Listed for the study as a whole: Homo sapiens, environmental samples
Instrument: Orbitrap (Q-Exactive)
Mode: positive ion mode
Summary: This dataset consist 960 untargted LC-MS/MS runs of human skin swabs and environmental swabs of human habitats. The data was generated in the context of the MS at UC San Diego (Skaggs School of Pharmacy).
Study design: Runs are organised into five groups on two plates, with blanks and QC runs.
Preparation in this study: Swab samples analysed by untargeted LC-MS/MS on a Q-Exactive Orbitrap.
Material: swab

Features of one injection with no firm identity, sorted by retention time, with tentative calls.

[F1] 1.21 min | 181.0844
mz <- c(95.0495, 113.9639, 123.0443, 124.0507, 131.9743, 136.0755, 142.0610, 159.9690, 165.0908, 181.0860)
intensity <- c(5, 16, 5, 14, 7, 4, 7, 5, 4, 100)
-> Likely formula C10H12O3 ([M+H]+, ion C10H13O3+).

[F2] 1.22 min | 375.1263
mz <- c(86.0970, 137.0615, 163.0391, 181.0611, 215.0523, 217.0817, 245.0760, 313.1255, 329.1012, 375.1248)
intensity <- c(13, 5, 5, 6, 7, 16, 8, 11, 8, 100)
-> Fragments with one fitting formula: 86.0970 C5H12N+. Possible markers: 86.0970 (leucine or isoleucine immonium). No formula scored well. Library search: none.

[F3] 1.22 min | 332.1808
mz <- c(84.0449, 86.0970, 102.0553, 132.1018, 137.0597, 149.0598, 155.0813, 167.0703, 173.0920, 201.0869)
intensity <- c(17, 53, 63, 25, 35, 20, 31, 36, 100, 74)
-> Ion formula probably C14H26N3O6+. Confidence 0.56.
Annotated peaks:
201.0869: C8H13N2O4+ (C6H13NO2 lost)
173.0920: C7H13N2O3+ (C7H13NO3 lost)
167.0703: C9H11O3+ (C5H15N3O3 lost)
155.0813: C7H11N2O2+ (C7H15NO4 lost)
149.0598: C9H9O2+ (C5H17N3O4 lost)
137.0597: C8H9O2+ (C6H17N3O4 lost)
132.1018: C6H14NO2+
102.0553: C4H8NO2+
86.0970: C5H12N+
84.0449: C4H6NO+

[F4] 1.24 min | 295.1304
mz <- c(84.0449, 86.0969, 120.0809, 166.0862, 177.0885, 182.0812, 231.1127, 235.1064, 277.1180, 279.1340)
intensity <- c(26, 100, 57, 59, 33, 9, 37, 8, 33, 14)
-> Fragments with one fitting formula: 120.0809 C8H10N+, 86.0969 C5H12N+, 84.0449 C4H6NO+. Possible markers: 120.0809 (phenylalanine immonium), 86.0969 (leucine or isoleucine immonium), 84.0449 (glutamate or glutamine fragment). No formula scored well. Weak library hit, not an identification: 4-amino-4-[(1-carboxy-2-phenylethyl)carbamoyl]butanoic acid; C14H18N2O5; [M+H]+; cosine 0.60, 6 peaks. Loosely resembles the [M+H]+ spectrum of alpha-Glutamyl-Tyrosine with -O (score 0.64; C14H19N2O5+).

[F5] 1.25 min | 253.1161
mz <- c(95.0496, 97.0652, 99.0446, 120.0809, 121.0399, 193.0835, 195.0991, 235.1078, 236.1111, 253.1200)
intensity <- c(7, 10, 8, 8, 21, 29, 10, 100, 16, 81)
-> Fragments with one fitting formula: 99.0446 C5H7O2+, 97.0652 C6H9O+, 95.0496 C6H7O+. No formula scored well. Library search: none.

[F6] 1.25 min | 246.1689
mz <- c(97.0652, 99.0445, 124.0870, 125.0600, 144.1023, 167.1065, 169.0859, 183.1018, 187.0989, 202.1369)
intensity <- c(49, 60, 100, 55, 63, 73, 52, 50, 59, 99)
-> Ion formula probably C12H24NO4+.

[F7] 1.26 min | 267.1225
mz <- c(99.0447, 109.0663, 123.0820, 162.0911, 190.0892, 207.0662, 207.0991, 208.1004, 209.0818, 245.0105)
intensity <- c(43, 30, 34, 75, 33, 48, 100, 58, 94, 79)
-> Fragments with one fitting formula: 99.0447 C5H7O2+. No formula scored well. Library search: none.

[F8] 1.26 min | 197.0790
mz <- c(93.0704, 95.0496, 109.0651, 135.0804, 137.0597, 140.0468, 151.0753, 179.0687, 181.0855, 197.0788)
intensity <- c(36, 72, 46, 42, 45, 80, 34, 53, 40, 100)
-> Mass differences fit H2O to 179.0687. No formula scored well. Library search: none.

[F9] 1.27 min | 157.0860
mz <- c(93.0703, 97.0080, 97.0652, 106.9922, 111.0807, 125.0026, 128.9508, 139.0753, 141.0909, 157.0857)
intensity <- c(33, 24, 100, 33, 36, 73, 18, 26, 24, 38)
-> Likely formula C8H12O3 ([M+H]+, ion C8H13O3+). Confidence 0.90.
Annotated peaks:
157.0857: C8H13O3+ precursor
139.0753: C8H11O2+ (H2O lost)
111.0807: C7H11O+ (CH2O2 lost)
97.0652: C6H9O+ (C2H4O2 lost)
93.0703: C7H9+ (CH2O2 + H2O lost)

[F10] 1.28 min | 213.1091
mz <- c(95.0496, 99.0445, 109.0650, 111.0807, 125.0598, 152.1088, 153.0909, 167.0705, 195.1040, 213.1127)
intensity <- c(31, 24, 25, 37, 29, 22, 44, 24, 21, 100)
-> No formula scored well. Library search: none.

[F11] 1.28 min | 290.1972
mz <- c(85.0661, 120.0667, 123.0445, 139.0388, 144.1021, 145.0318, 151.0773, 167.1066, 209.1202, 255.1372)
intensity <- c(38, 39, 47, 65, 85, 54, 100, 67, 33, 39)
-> Ion formula probably C14H28NO5+. A better scan would help confirm this.

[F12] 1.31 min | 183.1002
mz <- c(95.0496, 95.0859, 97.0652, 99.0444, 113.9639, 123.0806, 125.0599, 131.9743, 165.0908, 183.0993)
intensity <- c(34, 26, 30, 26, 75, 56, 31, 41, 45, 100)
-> Mass differences fit H2O to 165.0908. Fragments with one fitting formula: 125.0599 C7H9O2+, 99.0444 C5H7O2+, 97.0652 C6H9O+, 95.0859 C7H11+, 95.0496 C6H7O+. No formula scored well. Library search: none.

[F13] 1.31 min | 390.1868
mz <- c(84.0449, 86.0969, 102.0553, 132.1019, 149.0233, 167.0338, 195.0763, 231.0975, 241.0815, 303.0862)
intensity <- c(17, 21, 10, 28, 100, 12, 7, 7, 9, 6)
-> Tentatively Glu-Glu-Ile, CCC(C)C(NC(=O)C(CCC(=O)O)NC(=O)C(N)CCC(=O)O)C(=O)O or a related isomer (C16H27N3O8, [M+H]+). Confidence 0.51.
Ranked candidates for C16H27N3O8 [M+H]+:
30% Glu-Glu-Leu, CC(C)CC(NC(=O)C(CCC(=O)O)NC(=O)C(N)CCC(=O)O)C(=O)O
13% Glu-Glu-Ile, CCC(C)C(NC(=O)C(CCC(=O)O)NC(=O)C(N)CCC(=O)O)C(=O)O
57% none of these
Annotated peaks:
241.0815: C10H13N2O5+ (C6H15NO3 lost)
231.0975: C9H15N2O5+ (C7H13NO3 lost)
195.0763: C9H11N2O3+ (C7H17NO5 lost)
167.0338: C8H7O4+
149.0233: C8H5O3+
132.1019: C6H14NO2+
102.0553: C4H8NO2+
86.0969: C5H12N+
84.0449: C4H6NO+

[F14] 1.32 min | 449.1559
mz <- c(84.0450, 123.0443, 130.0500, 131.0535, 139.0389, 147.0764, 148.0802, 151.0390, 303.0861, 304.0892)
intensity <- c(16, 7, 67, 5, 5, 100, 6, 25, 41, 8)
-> Likely formula C21H24N2O9 ([M+H]+, ion C21H25N2O9+). Confidence 0.88.
Ranked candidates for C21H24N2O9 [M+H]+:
15% NC(=O)CCC(NCc1c(O)cc(O)c2c1OC(c1ccc(O)c(O)c1)C(O)C2)C(=O)O (in silico)
85% none of these
Annotated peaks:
303.0861: C16H15O6+ (C5H10N2O3 lost)
151.0390: C8H7O3+
147.0764: C5H11N2O3+
139.0389: C7H7O3+
130.0500: C5H8NO3+
123.0443: C7H7O2+
84.0450: C4H6NO+

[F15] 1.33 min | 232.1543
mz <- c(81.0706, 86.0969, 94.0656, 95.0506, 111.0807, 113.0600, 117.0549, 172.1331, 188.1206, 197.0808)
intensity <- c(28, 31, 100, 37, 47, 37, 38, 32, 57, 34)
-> Ion formula probably C11H22NO4+.
